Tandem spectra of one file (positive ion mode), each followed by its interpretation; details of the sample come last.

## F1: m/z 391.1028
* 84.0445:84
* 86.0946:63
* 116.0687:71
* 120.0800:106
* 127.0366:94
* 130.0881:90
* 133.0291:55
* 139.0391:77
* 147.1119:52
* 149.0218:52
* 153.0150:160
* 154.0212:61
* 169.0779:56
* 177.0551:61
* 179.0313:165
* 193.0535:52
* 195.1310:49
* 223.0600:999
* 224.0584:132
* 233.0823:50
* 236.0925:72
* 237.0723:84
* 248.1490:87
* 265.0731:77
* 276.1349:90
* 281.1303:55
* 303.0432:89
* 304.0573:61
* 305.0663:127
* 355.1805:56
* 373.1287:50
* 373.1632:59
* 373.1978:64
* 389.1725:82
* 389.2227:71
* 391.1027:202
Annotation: By mass alone: 147.1119 C6H15N2O2+, 120.0800 C8H10N+, 84.0445 C4H6NO+. tR 1.9 min.

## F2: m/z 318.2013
* 84.0798:93 <C5H10N+>
* 86.0976:128
* 102.0913:87 <C5H12NO+>
* 110.0693:90
* 112.0395:45 <C5H6NO2+>
* 116.0731:63
* 128.0996:45
* 135.8218:44
* 136.0729:65
* 143.1163:140 <C7H15N2O+ loss of C7H13NO4>
* 149.0594:161 <C9H9O2+ loss of C5H19N3O3>
* 150.0609:266
* 159.0838:64
* 159.1118:999 <C7H15N2O2+ loss of C7H13NO3>
* 160.1174:54
* 173.1287:130
* 175.0890:51
* 175.1207:45
* 187.1063:719 <C8H15N2O3+ loss of C6H13NO2>
* 188.0638:91
* 188.1096:119
* 195.1583:45
* 201.1215:137 <C9H17N2O3+ loss of C5H11NO2>
* 209.0768:58
* 216.0894:45
* 228.0988:80
* 235.0379:46
* 237.1297:54
* 257.1601:50
* 282.1272:66
* 299.1519:48
* 300.1755:51
* 302.1491:46
* 316.1467:97
* 316.2119:363
* 318.2010:163 <C14H28N3O5+ (precursor)>
Annotation: C14H28N3O5+; most likely C14H27N3O5 as [M+H]+. No structure assigned. This scan alone may not settle the call. Confidence 0.72. tR 1.9 min.
Chance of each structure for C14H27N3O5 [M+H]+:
  0.16 Ser-Val-Ile, CCC(C)C(NC(=O)C(NC(=O)C(N)CO)C(C)C)C(=O)O
  0.09 Ser-Ile-Val, CCC(C)C(NC(=O)C(N)CO)C(=O)NC(C(=O)O)C(C)C
  0.05 Ser-Leu-Val, CC(C)CC(NC(=O)C(N)CO)C(=O)NC(C(=O)O)C(C)C
  0.05 Ser-Val-Leu, CC(C)CC(NC(=O)C(NC(=O)C(N)CO)C(C)C)C(=O)O
  0.05 Leu-Ser-Val, CC(C)CC(N)C(=O)NC(CO)C(=O)NC(C(=O)O)C(C)C
  0.60 not listed

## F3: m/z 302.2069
* 86.0948:638
* 110.0699:100 <C5H8N3+ loss of C9H20O4>
* 116.0688:512
* 120.0767:70 <C3H10N3O2+ loss of C11H18O2>
* 122.0348:102 <C5H4N3O+ loss of C9H24O3>
* 124.0549:94
* 126.0518:86
* 128.0741:68
* 137.0571:76
* 141.0995:123
* 143.1214:334
* 144.1013:195 <C7H14NO2+ loss of C7H14N2O2>
* 148.9916:68
* 157.1335:999 <C8H17N2O+ loss of C6H11NO3>
* 158.0945:72
* 167.0142:70
* 167.0814:74
* 171.0479:66
* 172.1136:117
* 173.0932:86
* 180.1452:96
* 185.0789:104
* 185.1279:970 <C9H17N2O2+ loss of C5H11NO2>
* 186.1339:195
* 202.1103:68
* 209.0935:70
* 218.0894:74
* 231.1688:125 <C11H23N2O3+ loss of C3H5NO>
* 258.8098:72
* 259.1446:92
* 272.1705:70
* 284.0971:70
* 284.1748:100
* 285.1258:115
* 300.1169:90
* 300.1326:82
Annotation: C14H28N3O4+; most likely C14H27N3O4 as [M+H]+. No structure assigned. This scan alone may not settle the call. Confidence 0.93. tR 1.9 min.

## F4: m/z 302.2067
* 84.0800:107 <C5H10N+>
* 86.0955:577 <C5H12N+>
* 87.0991:238
* 116.0692:152 <C5H10NO2+ loss of C9H18N2O2>
* 118.0851:117 <C5H12NO2+ loss of C9H16N2O2>
* 126.0539:82 <C6H8NO2+ loss of C8H20N2O2>
* 129.1022:110 <C6H13N2O+ loss of C8H15NO3>
* 132.1014:180 <C6H14NO2+ loss of C8H14N2O2>
* 133.0642:84 <C9H9O+ loss of C5H19N3O3>
* 137.0596:117 <C8H9O2+ loss of C6H19N3O2>
* 143.1177:462 <C7H15N2O+ loss of C7H13NO3>
* 144.1045:357
* 157.1338:796
* 158.1373:217
* 171.1099:257
* 185.0397:82
* 185.1282:999 <C9H17N2O2+ loss of C5H11NO2>
* 186.1265:166 <C13H16N+ loss of CH12N2O4>
* 187.1082:217
* 188.0716:131
* 195.0892:138
* 201.1223:119 <C9H17N2O3+ loss of C5H11NO>
* 205.1171:89 <C8H17N2O4+ loss of C6H11N>
* 212.1111:82
* 223.0852:93
* 227.1442:89
* 229.0919:100
* 231.1710:96
* 249.1485:89
* 255.1731:93
* 256.1190:107
* 258.0512:93
* 273.1591:89
* 285.1268:266
* 300.1362:138
* 302.2071:128 <C14H28N3O4+ (precursor)>
Annotation: C14H28N3O4+; most likely C14H27N3O4 as [M+H]+. No structure assigned. This scan alone may not settle the call. Confidence 0.93. tR 1.9 min.

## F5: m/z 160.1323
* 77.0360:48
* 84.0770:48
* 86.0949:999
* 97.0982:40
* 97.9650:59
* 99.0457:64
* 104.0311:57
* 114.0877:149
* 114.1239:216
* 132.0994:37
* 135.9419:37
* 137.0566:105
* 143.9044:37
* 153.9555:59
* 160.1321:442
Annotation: Tentative composition C8H18NO2+. This scan alone may not settle the call. Much of the strong signal is not assigned to this ion. tR 1.9 min.

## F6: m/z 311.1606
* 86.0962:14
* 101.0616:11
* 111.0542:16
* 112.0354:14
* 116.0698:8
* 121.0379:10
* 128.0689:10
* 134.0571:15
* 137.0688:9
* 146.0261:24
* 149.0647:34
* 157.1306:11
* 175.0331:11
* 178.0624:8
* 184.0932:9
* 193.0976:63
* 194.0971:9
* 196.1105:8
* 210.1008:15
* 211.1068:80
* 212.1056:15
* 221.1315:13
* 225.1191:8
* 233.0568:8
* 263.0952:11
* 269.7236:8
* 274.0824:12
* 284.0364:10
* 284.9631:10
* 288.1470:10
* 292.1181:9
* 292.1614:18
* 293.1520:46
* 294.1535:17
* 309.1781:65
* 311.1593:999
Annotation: By mass alone: 116.0698 C5H10NO2+, 111.0542 C5H7N2O+, 86.0962 C5H12N+. tR 1.9 min.

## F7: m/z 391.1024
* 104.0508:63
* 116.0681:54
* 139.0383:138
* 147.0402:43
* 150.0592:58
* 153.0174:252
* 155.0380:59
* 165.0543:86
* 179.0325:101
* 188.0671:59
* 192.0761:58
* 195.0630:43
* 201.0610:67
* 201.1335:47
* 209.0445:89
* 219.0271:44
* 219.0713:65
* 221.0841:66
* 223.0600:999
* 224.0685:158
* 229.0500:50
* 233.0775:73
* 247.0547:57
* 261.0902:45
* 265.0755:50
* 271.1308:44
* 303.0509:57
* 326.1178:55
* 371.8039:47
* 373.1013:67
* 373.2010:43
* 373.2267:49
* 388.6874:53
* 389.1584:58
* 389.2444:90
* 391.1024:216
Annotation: Tentative composition C19H19O9+. tR 1.9 min.

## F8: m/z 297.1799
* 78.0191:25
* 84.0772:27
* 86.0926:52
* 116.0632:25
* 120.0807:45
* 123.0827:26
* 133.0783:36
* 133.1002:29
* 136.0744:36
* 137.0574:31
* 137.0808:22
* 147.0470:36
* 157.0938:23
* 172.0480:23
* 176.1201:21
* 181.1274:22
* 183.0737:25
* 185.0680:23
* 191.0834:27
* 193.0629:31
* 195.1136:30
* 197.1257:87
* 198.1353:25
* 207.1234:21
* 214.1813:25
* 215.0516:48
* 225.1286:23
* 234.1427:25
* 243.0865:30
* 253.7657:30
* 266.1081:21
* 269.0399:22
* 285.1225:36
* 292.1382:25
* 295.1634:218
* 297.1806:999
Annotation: By mass alone: 133.1002 C10H13+, 120.0807 C8H10N+. tR 1.9 min.

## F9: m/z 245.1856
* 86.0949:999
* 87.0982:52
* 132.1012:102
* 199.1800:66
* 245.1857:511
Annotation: Ion formula C12H25N2O3+; adduct and structure open. This scan alone may not settle the call. tR 1.9 min.

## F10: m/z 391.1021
* 84.0423:40
* 84.0789:39
* 86.0942:44
* 102.9498:44
* 127.0409:83
* 129.1007:58
* 139.0389:79 <C7H7O3+>
* 149.0213:42
* 153.0176:375 <C7H5O4+>
* 153.0560:43
* 165.0167:41 <C8H5O4+>
* 165.0532:80 <C9H9O3+>
* 171.1079:43
* 173.1329:40
* 179.0367:93
* 181.0520:57
* 207.0698:43
* 209.0450:66
* 210.0457:40
* 221.0813:40
* 223.0581:999 <C11H11O5+ loss of C8H8O4>
* 224.0653:142
* 247.0619:115
* 265.0614:46
* 275.0535:53 <C14H11O6+ loss of C5H8O3>
* 279.1332:44
* 287.0540:48 <C15H11O6+ loss of C4H8O3>
* 303.0508:129
* 304.0585:51
* 310.2007:46
* 313.0777:45
* 371.2090:62
* 373.0821:80
* 373.1894:41
* 389.1696:64
* 391.0992:228 <C19H19O9+ (precursor)>
Annotation: Tentative composition C19H19O9+. Confidence 0.80. tR 1.9 min.

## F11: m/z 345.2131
* 86.0952:136 <C5H12N+>
* 87.0985:49
* 105.0335:133 <C7H5O+>
* 116.0687:75
* 120.0775:41
* 141.1001:62
* 153.0529:125 <C8H9O3+ loss of C7H20N4O2>
* 154.0621:52
* 155.1160:53
* 163.0749:999 <C10H11O2+ loss of C5H18N4O3>
* 164.0790:93
* 169.0957:39
* 182.0800:46 <C9H12NO3+ loss of C6H17N3O2>
* 183.1150:59
* 185.0809:429 <C10H9N4+ loss of C5H20O5>
* 186.1233:291 <C8H16N3O2+ loss of C7H13NO3>
* 187.1072:98 <C8H15N2O3+ loss of C7H14N2O2>
* 200.1388:352 <C9H18N3O2+ loss of C6H11NO3>
* 201.1235:182
* 202.1238:49
* 214.1195:343
* 226.1247:42
* 228.1333:312 <C10H18N3O3+ loss of C5H11NO2>
* 229.1276:71 <C9H17N4O3+ loss of C6H12O2>
* 230.1331:62
* 231.1669:52
* 240.1697:42 <C12H22N3O2+ loss of C3H7NO3>
* 283.0942:45
* 300.1259:59
* 311.1546:57
* 327.1518:44
* 327.2005:56 <C15H27N4O4+ loss of H2O>
* 328.1972:76
* 343.1385:74
* 343.1822:170
* 345.2101:191 <C15H29N4O5+ (precursor)>
Annotation: Tentative composition C15H29N4O5+. This spectrum alone may not be enough to confirm it. Confidence 0.58. tR 2.0 min.

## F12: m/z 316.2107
* 84.0788:55
* 86.0937:56
* 102.0900:106 <C5H12NO+>
* 105.0324:59 <C7H5O+>
* 116.0682:30
* 123.1149:22
* 128.1049:29
* 129.0982:23
* 149.0587:999 <C9H9O2+ loss of C7H21NO3>
* 150.0612:88
* 159.1123:143
* 166.0836:26
* 173.1277:87
* 187.1084:70
* 199.1788:24
* 201.1247:80
* 227.1713:31
* 231.1669:23
* 281.1010:23
* 314.1748:29
* 316.2115:218 <C16H30NO5+ (precursor)>
Annotation: C16H30NO5+; most likely C16H29NO5 as [M+H]+. No structure assigned. This scan alone may not settle the call. Confidence 0.80. tR 2.0 min.
Chance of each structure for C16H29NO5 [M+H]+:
  0.15 COC(=O)CCC(=O)OCCN1C(C)(C)CC(O)CC1(C)C
  0.04 COC(=O)CCC(=O)OC1CC(C)(C)N(CCO)C(C)(C)C1 (in silico)
  0.81 not listed

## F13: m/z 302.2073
* 86.0953:383 <C5H12N+>
* 96.0468:52
* 101.0579:55
* 105.0361:45
* 111.0913:49 <C6H11N2+ loss of C8H17NO4>
* 116.0720:46
* 122.0955:67 <C8H12N+ loss of C6H16N2O4>
* 126.0412:48
* 132.1013:252 <C6H14NO2+ loss of C8H14N2O2>
* 133.1003:57 <C10H13+ loss of C4H15N3O4>
* 143.0923:67
* 143.1161:999 <C7H15N2O+ loss of C7H13NO3>
* 144.0987:181
* 144.1221:73
* 157.0726:45
* 157.1329:130 <C8H17N2O+ loss of C6H11NO3>
* 160.0739:52 <C10H10NO+ loss of C4H18N2O3>
* 171.1129:997 <C8H15N2O2+ loss of C6H13NO2>
* 172.1136:202
* 181.0867:57
* 187.1078:108
* 189.1140:54
* 193.2238:54
* 194.0559:45
* 195.0901:82
* 200.0803:53
* 201.1213:108 <C9H17N2O3+ loss of C5H11NO>
* 214.1416:46
* 218.1370:48 <C10H20NO4+ loss of C4H8N2>
* 231.1653:114
* 268.0721:74
* 272.0888:65
* 283.1456:67
* 284.1948:48 <C14H26N3O3+ loss of H2O>
* 285.1245:54
* 300.1595:78
Annotation: Tentative composition C14H28N3O4+. Confidence 0.55. tR 2.0 min.
Chance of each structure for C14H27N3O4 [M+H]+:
  0.10 Gly-Leu-Ile, CCC(C)C(NC(=O)C(CC(C)C)NC(=O)CN)C(=O)O
  0.09 Gly-Ile-Ile, CCC(C)C(NC(=O)C(NC(=O)CN)C(C)CC)C(=O)O
  0.07 Gly-Ile-Leu, CCC(C)C(NC(=O)CN)C(=O)NC(CC(C)C)C(=O)O
  0.07 Ala-Val-Leu, CC(C)CC(NC(=O)C(NC(=O)C(C)N)C(C)C)C(=O)O
  0.06 Gly-Leu-Leu, CC(C)CC(NC(=O)C(CC(C)C)NC(=O)CN)C(=O)O
  0.61 not listed

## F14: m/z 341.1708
* 83.0455:18
* 86.0956:23 <C5H12N+>
* 98.0587:13 <C5H8NO+>
* 105.0316:31
* 120.0789:13
* 127.0376:15 <C6H7O3+>
* 136.0764:29
* 149.0745:17
* 150.0914:14 <C9H12NO+ loss of C7H13NO5>
* 161.0693:14 <C9H9N2O+ loss of C7H16O5>
* 162.0924:13
* 163.0740:161 <C10H11O2+ loss of C6H14N2O4>
* 170.0561:13
* 182.0689:19
* 187.0854:76 <C11H11N2O+ loss of C5H14O5>
* 200.1383:37
* 205.0965:57 <C11H13N2O2+ loss of C5H12O4>
* 209.1316:14
* 211.1049:13
* 219.1183:12
* 221.1302:13
* 224.1315:19
* 228.1303:12
* 229.1357:14
* 239.1095:13
* 241.1177:65 <C11H17N2O4+ loss of C5H8O2>
* 287.6976:12
* 297.1454:20
* 321.1505:18
* 323.1081:14
* 323.1583:33 <C16H23N2O5+ loss of H2O>
* 325.1465:13
* 339.1173:36
* 339.1515:54
* 339.1791:42
* 341.1696:999 <C16H25N2O6+ (precursor)>
Annotation: Tentative composition C16H25N2O6+. This scan alone may not settle the call. Confidence 0.78. tR 2.0 min.

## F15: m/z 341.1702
* 86.0956:14 <C5H12N+>
* 100.0781:9
* 105.0323:35 <C7H5O+>
* 110.0593:9 <C6H8NO+>
* 120.0809:10 <C8H10N+>
* 123.0567:16
* 128.0665:8
* 130.0845:10
* 136.0747:11 <C8H10NO+>
* 150.0896:10 <C9H12NO+ loss of C7H13NO5>
* 161.0694:31 <C9H9N2O+ loss of C7H16O5>
* 163.0752:143 <C10H11O2+ loss of C6H14N2O4>
* 166.0874:8
* 177.1019:11 <C10H13N2O+ loss of C6H12O5>
* 178.1037:11
* 187.0861:30 <C11H11N2O+ loss of C5H14O5>
* 195.1157:9 <C15H15+ loss of CH10N2O6>
* 205.0965:65 <C11H13N2O2+ loss of C5H12O4>
* 212.1053:9 <C14H14NO+ loss of C2H11NO5>
* 222.1110:12 <C12H16NO3+ loss of C4H9NO3>
* 223.1031:13
* 224.1223:21
* 225.1322:11 <C9H21O6+ loss of C7H4N2>
* 230.1224:8
* 241.1173:41 <C11H17N2O4+ loss of C5H8O2>
* 242.1206:9
* 253.0927:10
* 296.1673:9
* 306.1128:9
* 311.1696:10
* 318.1646:9
* 323.1589:15 <C16H23N2O5+ loss of H2O>
* 339.1101:33
* 339.1551:94
* 339.1890:38
* 341.1704:999 <C16H25N2O6+ (precursor)>
Annotation: C16H25N2O6+; most likely C16H24N2O6 as [M+H]+. No structure assigned. Confidence 0.71. tR 2.0 min.

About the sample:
Organism or sample type: Homo sapiens
Mass spectrometer: maXis
Preparation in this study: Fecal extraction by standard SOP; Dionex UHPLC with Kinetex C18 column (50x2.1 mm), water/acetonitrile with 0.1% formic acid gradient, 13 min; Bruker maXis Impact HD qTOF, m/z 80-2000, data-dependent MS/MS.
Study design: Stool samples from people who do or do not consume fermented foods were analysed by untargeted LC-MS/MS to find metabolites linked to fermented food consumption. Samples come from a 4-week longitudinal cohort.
Material: feces
Study: Danone fermentation study
